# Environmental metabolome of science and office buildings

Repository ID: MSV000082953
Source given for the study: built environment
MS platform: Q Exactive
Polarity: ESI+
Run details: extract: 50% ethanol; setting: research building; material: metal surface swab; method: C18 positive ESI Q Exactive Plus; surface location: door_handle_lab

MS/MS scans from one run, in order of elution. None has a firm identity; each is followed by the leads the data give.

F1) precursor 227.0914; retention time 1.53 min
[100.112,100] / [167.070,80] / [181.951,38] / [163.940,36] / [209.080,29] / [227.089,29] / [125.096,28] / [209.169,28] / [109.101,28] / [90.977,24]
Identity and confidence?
Ion C11H15O5+, likely [M+H]+ of C11H14O5; structure open.
Assigned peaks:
227.089 = C11H15O5+ (precursor)
209.080 = C11H13O4+ loss of H2O
167.070 = C9H11O3+ loss of C2H4O2
125.096 = C8H13O+ loss of C3H2O4
109.101 = C8H13+ loss of C3H2O5

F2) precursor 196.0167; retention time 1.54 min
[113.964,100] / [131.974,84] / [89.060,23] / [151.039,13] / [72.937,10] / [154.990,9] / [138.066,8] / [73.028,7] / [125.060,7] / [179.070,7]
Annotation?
Probably not a sample metabolite as such: iron adduct ion, FeC6H10N3O+.

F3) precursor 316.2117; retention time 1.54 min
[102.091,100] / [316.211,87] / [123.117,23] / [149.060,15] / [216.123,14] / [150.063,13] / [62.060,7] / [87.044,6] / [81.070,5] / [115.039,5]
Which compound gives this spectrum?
Ion C16H30NO5+, likely [M+H]+ of C16H29NO5; structure open.
Candidates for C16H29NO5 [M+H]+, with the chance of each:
19% COC(=O)CCC(=O)OCCN1C(C)(C)CC(O)CC1(C)C
6% COC(=O)CCC(=O)OC1CC(C)(C)N(CCO)C(C)(C)C1 (in silico)
75% not listed
Assigned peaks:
316.211 = C16H30NO5+ (precursor)
216.123 = C10H18NO4+ loss of C6H12O
149.060 = C9H9O2+ loss of C7H21NO3
123.117 = C9H15+ loss of C7H15NO5
115.039 = C5H7O3+
102.091 = C5H12NO+
87.044 = C4H7O2+
81.070 = C6H9+
62.060 = C2H8NO+

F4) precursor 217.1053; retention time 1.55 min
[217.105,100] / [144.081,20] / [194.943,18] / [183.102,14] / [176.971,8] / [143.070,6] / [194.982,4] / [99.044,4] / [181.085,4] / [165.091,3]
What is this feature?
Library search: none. No confident formula. Precursor loses 2 H2O to 181.085. By mass alone: 143.070 C7H11O3+, 99.044 C5H7O2+.

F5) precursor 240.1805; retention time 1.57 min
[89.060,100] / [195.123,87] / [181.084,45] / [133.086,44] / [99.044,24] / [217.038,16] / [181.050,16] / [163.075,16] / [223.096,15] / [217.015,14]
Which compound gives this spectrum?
Ion C10H26NO5+, likely [M+NH4]+ of C10H22O5; structure open. A better scan would help confirm this.
Assigned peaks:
195.123 = C8H19O5+ loss of C2H7N
99.044 = C5H7O2+ loss of C5H19NO3
89.060 = C4H9O2+ loss of C6H17NO3

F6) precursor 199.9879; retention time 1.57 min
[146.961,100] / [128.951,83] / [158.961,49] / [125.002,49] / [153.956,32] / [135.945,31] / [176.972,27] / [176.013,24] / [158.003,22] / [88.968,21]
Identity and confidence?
Probably not a sample metabolite as such: iron adduct ion, FeC5H8N2O3+.

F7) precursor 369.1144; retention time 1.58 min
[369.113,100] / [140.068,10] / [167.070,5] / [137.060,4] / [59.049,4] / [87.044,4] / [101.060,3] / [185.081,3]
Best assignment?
Ion formula probably C15H22NaO9+. A better scan would help confirm this.
Candidates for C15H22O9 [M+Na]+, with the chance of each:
22% aucubin, OCC1=CC(O)C2C=COC(OC3OC(CO)C(O)C(O)C3O)C12
78% not listed
Assigned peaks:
369.113 = C15H22NaO9+ (precursor)
185.081 = C9H13O4+ loss of C6H9NaO5
167.070 = C9H11O3+
137.060 = C8H9O2+
101.060 = C5H9O2+
87.044 = C4H7O2+
59.049 = C3H7O+

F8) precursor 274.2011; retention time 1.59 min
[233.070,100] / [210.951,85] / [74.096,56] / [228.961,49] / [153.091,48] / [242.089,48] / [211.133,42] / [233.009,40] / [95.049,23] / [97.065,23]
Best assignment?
Ion formula probably C14H28NO4+. Some main peaks are unassigned, so the spectrum may be mixed.

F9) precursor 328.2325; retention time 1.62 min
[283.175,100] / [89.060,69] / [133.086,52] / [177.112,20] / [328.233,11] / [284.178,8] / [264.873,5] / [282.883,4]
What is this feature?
[M+NH4]+ of C14H30O7; best candidate, uncertain: CCOCCOCCOCCOCCOCCOCCO. Likely class: Organooxygen compounds.
Candidates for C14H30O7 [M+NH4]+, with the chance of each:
62% CCOCCOCCOCCOCCOCCOCCO
38% not listed
Assigned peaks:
328.233 = C14H34NO7+ (precursor)
283.175 = C12H27O7+ loss of C2H7N
177.112 = C8H17O4+ loss of C6H17NO3
133.086 = C6H13O3+ loss of C8H21NO4
89.060 = C4H9O2+

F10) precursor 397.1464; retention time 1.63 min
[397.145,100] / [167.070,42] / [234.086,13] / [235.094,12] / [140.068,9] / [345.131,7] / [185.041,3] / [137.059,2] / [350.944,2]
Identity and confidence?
[M+Na]+ of C17H26O9; a weak lead is Dihydrosyringin, COc1cc(CCCO)cc(OC)c1OC1OC(CO)C(O)C(O)C1O or something close to it.
Candidates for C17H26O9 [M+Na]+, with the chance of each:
41% Dihydrosyringin, COc1cc(CCCO)cc(OC)c1OC1OC(CO)C(O)C(O)C1O
59% not listed
Assigned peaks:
397.145 = C17H26NaO9+ (precursor)
235.094 = C11H16NaO4+ loss of C6H10O5
234.086 = C11H15NaO4+•
185.041 = C6H10NaO5+
167.070 = C9H11O3+
137.059 = C8H9O2+

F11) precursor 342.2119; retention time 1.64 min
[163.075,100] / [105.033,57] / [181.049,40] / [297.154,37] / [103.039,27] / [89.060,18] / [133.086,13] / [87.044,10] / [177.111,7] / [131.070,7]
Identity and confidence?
Ion C14H32NO8+, likely [M+NH4]+ of C14H28O8; structure open.
Candidates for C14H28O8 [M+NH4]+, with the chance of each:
12% CCOC(=O)COCCOCCOCCOCCOCCO
88% not listed
Assigned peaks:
297.154 = C12H25O8+ loss of C2H7N
181.049 = C9H9O4+ loss of C5H23NO4
177.111 = C8H17O4+ loss of C6H15NO4
163.075 = C10H11O2+ loss of C4H21NO6
133.086 = C6H13O3+
131.070 = C6H11O3+
105.033 = C7H5O+
103.039 = C4H7O3+
89.060 = C4H9O2+
87.044 = C4H7O2+

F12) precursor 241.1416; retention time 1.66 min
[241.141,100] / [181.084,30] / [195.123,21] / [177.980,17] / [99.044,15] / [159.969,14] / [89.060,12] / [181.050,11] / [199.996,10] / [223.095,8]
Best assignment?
Ion formula probably C11H22NaO4+. May be an in-source fragment.
Assigned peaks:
241.141 = C11H22NaO4+ (precursor)
181.084 = C8H14NaO3+ loss of C3H8O
99.044 = C5H7O2+ loss of C6H15NaO2
89.060 = C4H9O2+ loss of C7H13NaO2

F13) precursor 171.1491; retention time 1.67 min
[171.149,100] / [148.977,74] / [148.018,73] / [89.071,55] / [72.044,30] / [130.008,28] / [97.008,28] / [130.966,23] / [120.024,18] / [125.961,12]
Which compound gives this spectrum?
Ion formula probably C9H19N2O+. A better scan would help confirm this. Some main peaks are unassigned, so the spectrum may be mixed.

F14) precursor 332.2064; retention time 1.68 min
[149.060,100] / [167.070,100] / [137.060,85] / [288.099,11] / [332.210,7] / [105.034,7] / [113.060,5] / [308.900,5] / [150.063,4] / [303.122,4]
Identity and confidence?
Ion C16H30NO6+, likely [M+NH4]+ of C16H26O6; structure open. A better scan would help confirm this.
Assigned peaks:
332.210 = C16H30NO6+ (precursor)
167.070 = C9H11O3+ loss of C7H19NO3
149.060 = C9H9O2+ loss of C7H21NO4
137.060 = C8H9O2+ loss of C8H21NO4
113.060 = C6H9O2+
105.034 = C7H5O+

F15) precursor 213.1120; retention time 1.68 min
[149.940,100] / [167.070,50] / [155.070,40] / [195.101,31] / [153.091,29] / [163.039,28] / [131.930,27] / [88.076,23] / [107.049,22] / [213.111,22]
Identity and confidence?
Ion C11H17O4+, likely [M+H]+ of C11H16O4; structure open.
Assigned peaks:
213.111 = C11H17O4+ (precursor)
195.101 = C11H15O3+ loss of H2O
167.070 = C9H11O3+ loss of C2H6O
155.070 = C8H11O3+ loss of C3H6O
153.091 = C9H13O2+ loss of C2H4O2
107.049 = C7H7O+ loss of C4H10O3

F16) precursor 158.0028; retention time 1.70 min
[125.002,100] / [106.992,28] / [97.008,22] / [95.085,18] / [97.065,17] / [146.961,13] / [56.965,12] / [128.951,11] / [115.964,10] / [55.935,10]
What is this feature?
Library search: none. No confident formula.

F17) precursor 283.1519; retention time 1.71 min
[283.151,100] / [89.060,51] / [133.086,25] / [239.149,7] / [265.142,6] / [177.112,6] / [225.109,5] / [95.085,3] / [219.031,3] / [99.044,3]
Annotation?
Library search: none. Candidate ion formulas, none certain: C13H24NaO5+ (score 0.22, explains 78%). Precursor loses H2O to 265.142. By mass alone: 133.086 C6H13O3+, 95.085 C7H11+, 89.060 C4H9O2+.

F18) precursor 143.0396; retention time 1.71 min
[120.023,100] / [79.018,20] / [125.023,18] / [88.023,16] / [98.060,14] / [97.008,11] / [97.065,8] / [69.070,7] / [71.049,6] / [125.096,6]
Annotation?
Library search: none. No confident formula. By mass alone: 98.060 C5H8NO+, 97.065 C6H9O+, 71.049 C4H7O+, 69.070 C5H9+.

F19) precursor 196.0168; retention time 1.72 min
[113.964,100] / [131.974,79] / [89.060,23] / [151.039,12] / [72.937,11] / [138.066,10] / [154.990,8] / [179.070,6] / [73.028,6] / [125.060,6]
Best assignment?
Probably not a sample metabolite as such: iron adduct ion, FeC6H10N3O+.

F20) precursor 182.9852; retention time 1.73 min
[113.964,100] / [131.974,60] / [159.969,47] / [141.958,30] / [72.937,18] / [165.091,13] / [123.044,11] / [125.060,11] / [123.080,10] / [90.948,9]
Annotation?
Probably not a sample metabolite as such: iron adduct ion, FeC5H7N2O2+. A better scan would help confirm this.

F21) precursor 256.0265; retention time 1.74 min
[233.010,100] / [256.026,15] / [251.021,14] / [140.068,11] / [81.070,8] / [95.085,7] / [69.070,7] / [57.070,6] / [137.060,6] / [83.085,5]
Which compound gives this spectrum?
Probably not a sample metabolite as such: iron adduct ion, FeC9H14NO4+. A better scan would help confirm this.

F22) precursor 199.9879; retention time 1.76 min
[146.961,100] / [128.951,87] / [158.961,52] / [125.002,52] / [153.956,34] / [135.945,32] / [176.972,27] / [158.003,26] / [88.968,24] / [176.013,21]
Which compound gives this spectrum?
Probably not a sample metabolite as such: iron adduct ion, FeC5H8N2O3+.

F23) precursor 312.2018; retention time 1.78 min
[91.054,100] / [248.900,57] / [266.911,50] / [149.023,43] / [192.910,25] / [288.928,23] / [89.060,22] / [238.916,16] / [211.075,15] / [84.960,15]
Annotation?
Ion formula probably C13H30NO7+. A better scan would help confirm this.

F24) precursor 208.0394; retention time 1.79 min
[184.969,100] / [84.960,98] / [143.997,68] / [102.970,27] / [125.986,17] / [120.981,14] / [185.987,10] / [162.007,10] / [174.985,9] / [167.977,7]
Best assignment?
Probably not a sample metabolite as such: calcium adduct ion, CaC7H10N3O2+.

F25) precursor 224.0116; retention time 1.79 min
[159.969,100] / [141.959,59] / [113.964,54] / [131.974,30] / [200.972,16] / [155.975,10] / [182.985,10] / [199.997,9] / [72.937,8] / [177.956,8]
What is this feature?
Reads as inorganic or metal-containing ion.

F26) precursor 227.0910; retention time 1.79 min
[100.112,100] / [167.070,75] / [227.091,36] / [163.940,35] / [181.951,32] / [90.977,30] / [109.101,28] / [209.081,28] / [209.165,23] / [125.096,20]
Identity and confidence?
Ion C11H15O5+, likely [M+H]+ of C11H14O5; structure open.
Assigned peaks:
227.091 = C11H15O5+ (precursor)
209.081 = C11H13O4+ loss of H2O
167.070 = C9H11O3+ loss of C2H4O2
125.096 = C8H13O+ loss of C3H2O4
109.101 = C8H13+ loss of C3H2O5

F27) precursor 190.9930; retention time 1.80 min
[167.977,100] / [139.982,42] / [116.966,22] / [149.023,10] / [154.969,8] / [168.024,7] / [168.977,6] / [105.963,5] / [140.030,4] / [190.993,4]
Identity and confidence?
Reads as inorganic or metal-containing ion.

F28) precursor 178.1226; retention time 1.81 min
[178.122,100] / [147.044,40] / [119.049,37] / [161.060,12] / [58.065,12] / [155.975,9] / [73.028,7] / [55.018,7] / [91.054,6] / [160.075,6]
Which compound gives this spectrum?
Ion formula C11H16NO+; adduct and structure open.

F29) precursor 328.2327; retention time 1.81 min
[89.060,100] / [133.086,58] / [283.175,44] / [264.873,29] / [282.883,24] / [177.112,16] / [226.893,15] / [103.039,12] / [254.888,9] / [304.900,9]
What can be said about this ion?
[M+NH4]+ of C14H30O7; best candidate, uncertain: CCOCCOCCOCCOCCOCCOCCO. Likely class: Organooxygen compounds.
Candidates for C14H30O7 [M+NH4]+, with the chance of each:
58% CCOCCOCCOCCOCCOCCOCCO
42% not listed
Assigned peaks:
283.175 = C12H27O7+ loss of C2H7N
177.112 = C8H17O4+ loss of C6H17NO3
133.086 = C6H13O3+ loss of C8H21NO4
103.039 = C4H7O3+
89.060 = C4H9O2+

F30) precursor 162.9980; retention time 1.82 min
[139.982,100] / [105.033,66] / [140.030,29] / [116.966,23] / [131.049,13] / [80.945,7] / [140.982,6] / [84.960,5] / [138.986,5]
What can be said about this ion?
Reads as inorganic or metal-containing ion. A better scan would help confirm this.

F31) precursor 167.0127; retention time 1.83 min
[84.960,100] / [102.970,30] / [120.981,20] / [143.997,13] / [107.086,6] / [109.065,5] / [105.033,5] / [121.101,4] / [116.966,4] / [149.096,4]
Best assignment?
Reads as inorganic or metal-containing ion.

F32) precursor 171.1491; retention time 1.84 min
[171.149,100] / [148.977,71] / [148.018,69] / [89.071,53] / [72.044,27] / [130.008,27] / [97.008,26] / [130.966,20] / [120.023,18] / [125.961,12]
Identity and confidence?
Ion formula C9H19N2O+; adduct and structure open. A better scan would help confirm this. Some main peaks are unassigned, so the spectrum may be mixed.

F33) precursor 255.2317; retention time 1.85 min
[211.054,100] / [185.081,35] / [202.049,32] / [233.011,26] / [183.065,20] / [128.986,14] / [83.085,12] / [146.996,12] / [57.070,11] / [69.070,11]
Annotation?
Ion formula C16H31O2+; adduct and structure open. A better scan would help confirm this. Some main peaks are unassigned, so the spectrum may be mixed.

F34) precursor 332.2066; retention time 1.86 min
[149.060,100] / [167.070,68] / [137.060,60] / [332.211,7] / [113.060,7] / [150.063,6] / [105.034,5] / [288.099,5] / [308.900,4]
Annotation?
Ion C16H30NO6+, likely [M+NH4]+ of C16H26O6; structure open. A better scan would help confirm this.
Assigned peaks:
167.070 = C9H11O3+ loss of C7H19NO3
149.060 = C9H9O2+ loss of C7H21NO4
137.060 = C8H9O2+ loss of C8H21NO4
113.060 = C6H9O2+
105.034 = C7H5O+
